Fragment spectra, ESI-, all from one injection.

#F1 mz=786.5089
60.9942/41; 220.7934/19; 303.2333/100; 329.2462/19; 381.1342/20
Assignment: Likely the lipid PE 40:8 (C45H74NO8P, [M-H]-). It comes off at 8.8 min.
Peaks:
  303.2333: C20H31O2-
  60.9942: CHO3-

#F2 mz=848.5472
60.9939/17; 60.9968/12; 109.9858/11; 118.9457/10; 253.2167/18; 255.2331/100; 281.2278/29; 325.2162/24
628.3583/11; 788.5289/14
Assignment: Likely the lipid PC 38:7 (C46H78NO8P, [M+HCOO]-). A better scan would help confirm this. It comes off at 8.9 min.
Peaks:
  788.5289: C45H75NO8P- (C2H4O2 lost)
  628.3583: C36H53O7P-•
  325.2162: C15H34O5P-
  281.2278: C21H29-
  255.2331: C16H31O2-
  60.9939: CHO3-

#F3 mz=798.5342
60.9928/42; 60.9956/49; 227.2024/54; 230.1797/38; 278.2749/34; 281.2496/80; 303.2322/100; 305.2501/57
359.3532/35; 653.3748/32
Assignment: Tentative composition C44H78O10P-. The selected precursor is its M+1 isotope peak. It comes off at 8.9 min.

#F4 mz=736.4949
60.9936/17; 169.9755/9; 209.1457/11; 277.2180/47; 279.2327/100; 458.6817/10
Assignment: A weak lead: PE 36:5, C41H72NO8P, [M-H]-. It comes off at 8.9 min.
Peaks:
  279.2327: C18H31O2-
  277.2180: C18H29O2-
  60.9936: CHO3-

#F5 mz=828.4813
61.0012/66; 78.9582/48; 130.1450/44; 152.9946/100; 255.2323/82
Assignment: Ion formula C44H72NNaO10P-; adduct and structure open. Another ion of the same compound would help confirm this. It comes off at 9.0 min.

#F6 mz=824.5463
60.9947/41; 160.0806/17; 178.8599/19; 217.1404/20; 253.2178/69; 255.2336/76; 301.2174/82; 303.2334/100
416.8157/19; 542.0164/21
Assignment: Likely the lipid PC 36:5 (C44H78NO8P, [M+HCOO]-). It comes off at 9.0 min.
Peaks:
  303.2334: C20H31O2-
  301.2174: C20H29O2-
  255.2336: C16H31O2-
  253.2178: C16H29O2-

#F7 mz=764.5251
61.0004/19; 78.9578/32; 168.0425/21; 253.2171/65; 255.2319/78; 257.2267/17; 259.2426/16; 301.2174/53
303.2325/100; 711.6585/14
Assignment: Ion formula C43H75NO8P-; adduct and structure open. A better scan would help confirm this. It comes off at 9.0 min.

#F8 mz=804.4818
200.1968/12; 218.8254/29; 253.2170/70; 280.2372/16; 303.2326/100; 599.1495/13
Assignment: Likely the lipid PE 36:5 (C41H72NO8P, [M-H+HCOONa]-). Another ion of the same compound would help confirm this. It comes off at 9.1 min.
Peaks:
  303.2326: C18H32NaO2-
  253.2170: C16H29O2-

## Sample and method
Species: Mus musculus
Mass spectrometer: Thermo Q Exactive HF-X Orbitrap
Preparation in this study: Flash-frozen liver crushed, extracted with water/methanol/MTBE with EquiSplash internal standard, reconstituted in IPA; RP C18 BEH LC, positive/negative switching, top 5 DDA on Q Exactive.
Extract: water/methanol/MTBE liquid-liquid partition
Genotype: wild type
Material: liver
Strain: C57BL/6J
Method: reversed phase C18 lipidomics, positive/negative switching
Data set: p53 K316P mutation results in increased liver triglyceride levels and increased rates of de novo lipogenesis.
